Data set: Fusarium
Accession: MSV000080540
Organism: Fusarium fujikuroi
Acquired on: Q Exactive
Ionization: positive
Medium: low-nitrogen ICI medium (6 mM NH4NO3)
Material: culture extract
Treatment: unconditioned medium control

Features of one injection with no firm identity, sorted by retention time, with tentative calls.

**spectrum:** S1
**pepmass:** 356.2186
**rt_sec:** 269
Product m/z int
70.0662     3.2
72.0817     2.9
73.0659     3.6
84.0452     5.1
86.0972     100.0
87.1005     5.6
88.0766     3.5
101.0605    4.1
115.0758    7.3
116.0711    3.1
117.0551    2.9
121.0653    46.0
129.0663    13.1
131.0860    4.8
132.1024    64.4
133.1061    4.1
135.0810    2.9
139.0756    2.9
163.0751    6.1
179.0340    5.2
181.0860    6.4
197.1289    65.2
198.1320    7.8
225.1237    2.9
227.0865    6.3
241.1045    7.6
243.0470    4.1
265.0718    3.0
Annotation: Ion formula probably C17H30N3O5+. A better scan would help confirm this.
Assigned peaks: 197.1289 C10H17N2O2+ (loss of C7H13NO3); 181.0860 C10H13O3+ (loss of C7H17N3O2); 179.0340 C9H7O4+ (loss of C8H23N3O); 163.0751 C10H11O2+ (loss of C7H19N3O3); 132.1024 C6H14NO2+; 131.0860 C10H11+; 129.0663 C5H9N2O2+; 121.0653 C8H9O+; 115.0758 C6H11O2+; 101.0605 C5H9O2+; 86.0972 C5H12N+; 84.0452 C4H6NO+

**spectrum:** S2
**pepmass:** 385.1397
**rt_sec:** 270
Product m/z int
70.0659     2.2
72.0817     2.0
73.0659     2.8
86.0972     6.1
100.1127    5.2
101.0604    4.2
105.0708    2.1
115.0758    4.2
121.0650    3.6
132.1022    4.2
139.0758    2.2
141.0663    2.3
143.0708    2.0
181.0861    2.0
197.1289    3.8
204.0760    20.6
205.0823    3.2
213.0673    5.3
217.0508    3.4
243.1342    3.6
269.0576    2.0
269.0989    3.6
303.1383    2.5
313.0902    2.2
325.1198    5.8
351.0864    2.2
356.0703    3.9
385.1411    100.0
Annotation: Precursor loses C2H4O2 to 325.1198. Low-mass fragments fit 143.0708 C7H11O3+, 141.0663 C6H9N2O2+, 115.0758 C6H11O2+, 105.0708 C8H9+, 101.0604 C5H9O2+, 100.1127 C6H14N+, 86.0972 C5H12N+, 72.0817 C4H10N+, 70.0659 C4H8N+. Formula: undetermined. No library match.

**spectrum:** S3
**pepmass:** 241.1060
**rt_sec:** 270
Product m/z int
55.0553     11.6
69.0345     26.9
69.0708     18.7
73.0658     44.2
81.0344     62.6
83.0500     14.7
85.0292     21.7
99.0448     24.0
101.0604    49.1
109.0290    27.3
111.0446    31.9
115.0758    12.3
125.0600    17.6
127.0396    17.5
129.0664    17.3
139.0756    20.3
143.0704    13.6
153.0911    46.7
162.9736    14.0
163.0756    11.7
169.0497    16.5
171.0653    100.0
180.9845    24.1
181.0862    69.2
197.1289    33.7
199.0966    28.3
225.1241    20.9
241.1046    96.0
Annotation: Precursor loses C2H2O to 199.0966, C2H4O2 to 181.0862. Low-mass fragments fit 127.0396 C6H7O3+, 125.0600 C7H9O2+, 115.0758 C6H11O2+, 111.0446 C6H7O2+, 109.0290 C6H5O2+, 101.0604 C5H9O2+, 99.0448 C5H7O2+, 85.0292 C4H5O2+, 83.0500 C5H7O+, 81.0344 C5H5O+, 73.0658 C4H9O+, 69.0708 C5H9+, 69.0345 C4H5O+. Formula: undetermined. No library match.

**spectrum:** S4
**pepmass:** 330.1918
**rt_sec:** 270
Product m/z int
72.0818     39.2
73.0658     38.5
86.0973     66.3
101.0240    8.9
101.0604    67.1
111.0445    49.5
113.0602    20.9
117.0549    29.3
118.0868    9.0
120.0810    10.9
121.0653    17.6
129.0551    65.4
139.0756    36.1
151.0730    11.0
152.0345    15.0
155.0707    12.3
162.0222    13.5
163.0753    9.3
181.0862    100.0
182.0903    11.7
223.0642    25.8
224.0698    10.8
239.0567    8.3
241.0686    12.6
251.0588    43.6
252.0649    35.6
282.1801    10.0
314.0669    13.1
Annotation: Low-mass fragments fit 155.0707 C8H11O3+, 129.0551 C6H9O3+, 121.0653 C8H9O+, 120.0810 C8H10N+, 118.0868 C5H12NO2+, 117.0549 C5H9O3+, 113.0602 C6H9O2+, 111.0445 C6H7O2+, 101.0604 C5H9O2+, 101.0240 C4H5O3+, 86.0973 C5H12N+, 73.0658 C4H9O+, 72.0818 C4H10N+. Formula candidates: C16H28NO6+ (72% of fragment height). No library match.

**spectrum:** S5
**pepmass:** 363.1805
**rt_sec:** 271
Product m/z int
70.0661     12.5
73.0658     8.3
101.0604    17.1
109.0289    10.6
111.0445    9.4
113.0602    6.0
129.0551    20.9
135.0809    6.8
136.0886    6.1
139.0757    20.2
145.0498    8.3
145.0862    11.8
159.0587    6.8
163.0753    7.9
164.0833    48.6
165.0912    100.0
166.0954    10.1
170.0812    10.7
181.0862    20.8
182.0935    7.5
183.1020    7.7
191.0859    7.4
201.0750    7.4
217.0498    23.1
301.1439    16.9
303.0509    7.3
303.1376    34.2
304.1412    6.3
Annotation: Low-mass fragments fit 135.0809 C9H11O+, 129.0551 C6H9O3+, 113.0602 C6H9O2+, 111.0445 C6H7O2+, 109.0289 C6H5O2+, 101.0604 C5H9O2+, 73.0658 C4H9O+, 70.0661 C4H8N+. Formula: undetermined. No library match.

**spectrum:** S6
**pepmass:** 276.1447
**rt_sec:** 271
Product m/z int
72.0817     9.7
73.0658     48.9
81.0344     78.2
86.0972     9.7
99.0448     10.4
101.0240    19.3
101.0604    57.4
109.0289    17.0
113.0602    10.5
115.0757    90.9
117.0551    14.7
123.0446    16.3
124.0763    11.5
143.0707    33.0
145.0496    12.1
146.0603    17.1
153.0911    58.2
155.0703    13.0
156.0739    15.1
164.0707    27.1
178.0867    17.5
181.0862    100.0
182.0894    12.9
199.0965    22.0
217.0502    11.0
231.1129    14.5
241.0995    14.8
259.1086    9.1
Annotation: Precursor loses C8H13NO5 to 73.0658. Formula candidates: C12H22NO6+ (86% of fragment height). If C12H22NO6+: fragment formulas: 199.0965 C10H15O4+, 181.0862 C10H13O3+, 178.0867 C10H12NO2+, 164.0707 C9H10NO2+, 155.0703 C8H11O3+, 153.0911 C9H13O2+, 146.0603 C9H8NO+, 145.0496 C6H9O4+, 143.0707 C7H11O3+, 124.0763 C7H10NO+, 123.0446 C7H7O2+, 117.0551 C5H9O3+, 115.0757 C6H11O2+, 113.0602 C6H9O2+, 109.0289 C6H5O2+, 101.0604 C5H9O2+, 101.0240 C4H5O3+, 99.0448 C5H7O2+, 86.0972 C5H12N+, 81.0344 C5H5O+, 73.0658 C4H9O+, 72.0817 C4H10N+. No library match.

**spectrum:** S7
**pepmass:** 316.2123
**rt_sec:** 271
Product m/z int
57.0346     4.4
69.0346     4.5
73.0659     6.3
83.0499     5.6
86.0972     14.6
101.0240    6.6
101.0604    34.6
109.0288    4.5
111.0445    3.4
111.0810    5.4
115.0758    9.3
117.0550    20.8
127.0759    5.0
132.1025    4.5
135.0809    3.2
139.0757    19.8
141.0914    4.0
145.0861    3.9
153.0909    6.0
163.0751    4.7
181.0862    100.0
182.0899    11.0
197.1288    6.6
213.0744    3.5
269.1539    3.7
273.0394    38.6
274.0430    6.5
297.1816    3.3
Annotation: Low-mass fragments fit 127.0759 C7H11O2+, 117.0550 C5H9O3+, 115.0758 C6H11O2+, 111.0810 C7H11O+, 101.0604 C5H9O2+, 101.0240 C4H5O3+, 86.0972 C5H12N+, 83.0499 C5H7O+. Formula: undetermined. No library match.

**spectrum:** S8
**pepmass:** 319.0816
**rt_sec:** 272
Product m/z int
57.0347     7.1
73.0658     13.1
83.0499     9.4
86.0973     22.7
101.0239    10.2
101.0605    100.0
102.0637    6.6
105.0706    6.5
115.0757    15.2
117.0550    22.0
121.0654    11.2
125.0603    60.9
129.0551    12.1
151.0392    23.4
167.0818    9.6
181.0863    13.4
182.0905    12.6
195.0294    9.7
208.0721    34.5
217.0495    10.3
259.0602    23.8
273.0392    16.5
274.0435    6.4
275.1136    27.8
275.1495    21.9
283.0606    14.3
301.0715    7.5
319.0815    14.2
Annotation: Precursor loses 2 H2O to 283.0606. Low-mass fragments fit 129.0551 C6H9O3+, 125.0603 C7H9O2+, 121.0654 C8H9O+, 117.0550 C5H9O3+, 115.0757 C6H11O2+, 105.0706 C8H9+, 101.0605 C5H9O2+, 101.0239 C4H5O3+, 86.0973 C5H12N+, 83.0499 C5H7O+, 73.0658 C4H9O+. Formula: undetermined. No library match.

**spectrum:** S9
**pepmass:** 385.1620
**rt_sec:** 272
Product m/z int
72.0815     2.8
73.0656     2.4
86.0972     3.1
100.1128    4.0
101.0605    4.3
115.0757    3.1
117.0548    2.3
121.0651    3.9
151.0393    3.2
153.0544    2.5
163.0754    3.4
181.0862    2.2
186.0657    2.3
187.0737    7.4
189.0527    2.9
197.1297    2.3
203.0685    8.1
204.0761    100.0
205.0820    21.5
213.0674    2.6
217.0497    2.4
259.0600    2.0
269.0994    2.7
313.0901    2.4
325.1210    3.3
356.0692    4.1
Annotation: Ion formula probably C20H26NaO6+.
Assigned peaks: 204.0761 C10H13NaO3+•; 203.0685 C10H12NaO3+ (loss of C10H14O3); 187.0737 C10H12NaO2+ (loss of C10H14O4); 101.0605 C5H9O2+

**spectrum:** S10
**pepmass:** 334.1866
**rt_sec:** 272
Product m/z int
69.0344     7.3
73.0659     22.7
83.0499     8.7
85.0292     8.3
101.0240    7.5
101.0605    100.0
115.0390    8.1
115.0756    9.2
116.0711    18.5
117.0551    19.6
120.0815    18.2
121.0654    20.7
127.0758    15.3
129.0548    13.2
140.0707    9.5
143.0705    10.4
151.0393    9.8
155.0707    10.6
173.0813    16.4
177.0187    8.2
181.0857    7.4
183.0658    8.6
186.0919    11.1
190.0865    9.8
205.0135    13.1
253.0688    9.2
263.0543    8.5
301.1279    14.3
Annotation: Ion formula probably C15H28NO7+. This spectrum alone may not be enough to confirm it.
Assigned peaks: 186.0919 C12H12NO+ (loss of C3H16O6); 183.0658 C9H11O4+ (loss of C6H17NO3); 181.0857 C10H13O3+ (loss of C5H15NO4); 177.0187 C9H5O4+ (loss of C6H23NO3); 173.0813 C8H13O4+ (loss of C7H15NO3); 155.0707 C8H11O3+ (loss of C7H17NO4); 151.0393 C8H7O3+ (loss of C7H21NO4); 143.0705 C7H11O3+ (loss of C8H17NO4); 129.0548 C6H9O3+; 127.0758 C7H11O2+; 121.0654 C8H9O+; 117.0551 C5H9O3+; 115.0756 C6H11O2+; 115.0390 C5H7O3+; 101.0605 C5H9O2+; 101.0240 C4H5O3+; 85.0292 C4H5O2+; 83.0499 C5H7O+; 73.0659 C4H9O+; 69.0344 C4H5O+

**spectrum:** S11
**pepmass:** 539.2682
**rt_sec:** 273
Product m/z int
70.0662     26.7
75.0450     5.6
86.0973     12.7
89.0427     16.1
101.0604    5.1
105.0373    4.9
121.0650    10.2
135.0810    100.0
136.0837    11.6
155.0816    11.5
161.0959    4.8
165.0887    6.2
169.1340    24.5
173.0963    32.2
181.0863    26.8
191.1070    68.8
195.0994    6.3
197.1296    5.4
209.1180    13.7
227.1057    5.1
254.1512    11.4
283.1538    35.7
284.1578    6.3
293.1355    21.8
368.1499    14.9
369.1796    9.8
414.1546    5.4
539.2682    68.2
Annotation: Low-mass fragments fit 169.1340 C9H17N2O+, 135.0810 C9H11O+, 101.0604 C5H9O2+, 86.0973 C5H12N+, 75.0450 C3H7O2+. Formula: undetermined. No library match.

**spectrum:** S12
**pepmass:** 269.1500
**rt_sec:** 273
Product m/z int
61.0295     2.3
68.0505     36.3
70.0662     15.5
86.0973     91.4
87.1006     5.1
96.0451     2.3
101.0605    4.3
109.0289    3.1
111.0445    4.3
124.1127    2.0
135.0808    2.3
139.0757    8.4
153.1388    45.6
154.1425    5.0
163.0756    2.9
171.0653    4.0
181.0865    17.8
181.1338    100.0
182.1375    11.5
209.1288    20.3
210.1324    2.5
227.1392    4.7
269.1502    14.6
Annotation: Likely formula C13H20N2O4 ([M+H]+, ion C13H21N2O4+).
Assigned peaks: 269.1502 precursor; 227.1392 C11H19N2O3+ (loss of C2H2O); 209.1288 C11H17N2O2+ (loss of C2H4O2); 181.1338 C10H17N2O+ (loss of C3H4O3); 181.0865 C10H13O3+ (loss of C3H8N2O); 153.1388 C9H17N2+ (loss of C4H4O4); 139.0757 C8H11O2+ (loss of C5H10N2O2); 111.0445 C6H7O2+ (loss of C7H14N2O2); 101.0605 C5H9O2+ (loss of C8H12N2O2); 86.0973 C5H12N+ (loss of C8H9NO4); 70.0662 C4H8N+ (loss of C9H13NO4); 68.0505 C4H6N+

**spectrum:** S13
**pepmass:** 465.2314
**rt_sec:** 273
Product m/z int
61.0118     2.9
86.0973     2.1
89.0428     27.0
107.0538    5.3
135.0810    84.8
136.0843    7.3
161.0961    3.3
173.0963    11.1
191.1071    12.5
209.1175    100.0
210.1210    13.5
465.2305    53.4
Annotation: Ion formula probably C25H37O6S+.
Assigned peaks: 465.2305 precursor; 209.1175 C12H17O3+; 191.1071 C12H15O2+; 173.0963 C12H13O+; 135.0810 C9H11O+; 107.0538 C4H11OS+; 89.0428 C4H9S+

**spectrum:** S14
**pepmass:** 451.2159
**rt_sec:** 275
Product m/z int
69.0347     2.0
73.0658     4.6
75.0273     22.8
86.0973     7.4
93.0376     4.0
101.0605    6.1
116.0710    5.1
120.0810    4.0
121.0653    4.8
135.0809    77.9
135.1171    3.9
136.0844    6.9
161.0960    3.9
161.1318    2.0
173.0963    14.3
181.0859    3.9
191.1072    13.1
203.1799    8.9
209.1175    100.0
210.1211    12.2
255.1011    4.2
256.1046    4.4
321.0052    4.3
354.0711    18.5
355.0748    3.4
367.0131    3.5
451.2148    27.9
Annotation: Low-mass fragments fit 135.0809 C9H11O+, 116.0710 C5H10NO2+, 101.0605 C5H9O2+, 86.0973 C5H12N+. Formula: undetermined. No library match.

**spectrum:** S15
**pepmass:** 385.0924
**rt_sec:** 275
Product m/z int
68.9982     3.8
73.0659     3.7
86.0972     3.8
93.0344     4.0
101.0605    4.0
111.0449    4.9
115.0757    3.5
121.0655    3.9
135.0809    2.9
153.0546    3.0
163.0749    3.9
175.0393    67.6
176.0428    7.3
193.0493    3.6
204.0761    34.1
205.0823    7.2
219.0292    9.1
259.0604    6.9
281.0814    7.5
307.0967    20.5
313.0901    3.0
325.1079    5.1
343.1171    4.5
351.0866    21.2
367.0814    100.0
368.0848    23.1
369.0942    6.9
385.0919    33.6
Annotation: Formula: undetermined. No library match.

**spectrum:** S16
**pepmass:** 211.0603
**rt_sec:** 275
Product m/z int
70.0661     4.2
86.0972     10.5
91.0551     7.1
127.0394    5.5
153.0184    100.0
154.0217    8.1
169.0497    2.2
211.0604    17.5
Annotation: Low-mass fragments fit 127.0394 C6H7O3+, 91.0551 C7H7+. Formula: undetermined. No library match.

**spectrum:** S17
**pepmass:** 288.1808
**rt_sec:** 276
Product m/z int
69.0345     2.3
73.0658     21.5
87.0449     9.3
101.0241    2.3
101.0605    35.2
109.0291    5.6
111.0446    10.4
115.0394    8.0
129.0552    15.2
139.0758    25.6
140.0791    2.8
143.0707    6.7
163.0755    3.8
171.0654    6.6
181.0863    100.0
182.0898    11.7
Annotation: Low-mass fragments fit 143.0707 C7H11O3+, 129.0552 C6H9O3+, 115.0394 C5H7O3+, 111.0446 C6H7O2+, 101.0605 C5H9O2+, 87.0449 C4H7O2+, 73.0658 C4H9O+. Formula candidates: C14H26NO5+ (66% of fragment height). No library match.

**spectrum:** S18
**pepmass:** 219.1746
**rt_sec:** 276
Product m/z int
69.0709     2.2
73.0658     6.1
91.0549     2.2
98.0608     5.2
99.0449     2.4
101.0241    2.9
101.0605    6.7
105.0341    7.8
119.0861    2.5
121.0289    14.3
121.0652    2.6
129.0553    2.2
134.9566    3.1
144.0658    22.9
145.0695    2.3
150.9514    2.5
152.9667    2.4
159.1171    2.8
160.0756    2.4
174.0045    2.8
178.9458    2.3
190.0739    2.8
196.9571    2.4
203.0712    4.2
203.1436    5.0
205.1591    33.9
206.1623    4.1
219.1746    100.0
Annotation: Ion formula probably C15H23O+. A better scan would help confirm this.

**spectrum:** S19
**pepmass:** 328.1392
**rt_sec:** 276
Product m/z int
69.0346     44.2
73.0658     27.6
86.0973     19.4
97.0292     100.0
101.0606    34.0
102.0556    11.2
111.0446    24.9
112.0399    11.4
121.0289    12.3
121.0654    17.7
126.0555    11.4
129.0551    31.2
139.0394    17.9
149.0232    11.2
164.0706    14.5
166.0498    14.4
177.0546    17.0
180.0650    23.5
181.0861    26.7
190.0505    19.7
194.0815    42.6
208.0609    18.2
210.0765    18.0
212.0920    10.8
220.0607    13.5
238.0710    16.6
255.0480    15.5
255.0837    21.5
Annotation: Ion formula probably C15H22NO7+.
Assigned peaks: 238.0710 C11H12NO5+ (loss of C4H10O2); 212.0920 C10H14NO4+ (loss of C5H8O3); 210.0765 C10H12NO4+ (loss of C5H10O3); 208.0609 C10H10NO4+ (loss of C5H12O3); 194.0815 C10H12NO3+ (loss of C5H10O4); 181.0861 C10H13O3+ (loss of C5H9NO4); 177.0546 C10H9O3+ (loss of C5H13NO4); 166.0498 C8H8NO3+ (loss of C7H14O4); 164.0706 C9H10NO2+ (loss of C6H12O5); 149.0232 C8H5O3+ (loss of C7H17NO4); 139.0394 C7H7O3+ (loss of C8H15NO4); 129.0551 C6H9O3+ (loss of C9H13NO4); 126.0555 C6H8NO2+; 121.0654 C8H9O+; 121.0289 C7H5O2+; 112.0399 C5H6NO2+; 111.0446 C6H7O2+; 102.0556 C4H8NO2+; 101.0606 C5H9O2+; 97.0292 C5H5O2+; 86.0973 C5H12N+; 73.0658 C4H9O+; 69.0346 C4H5O+
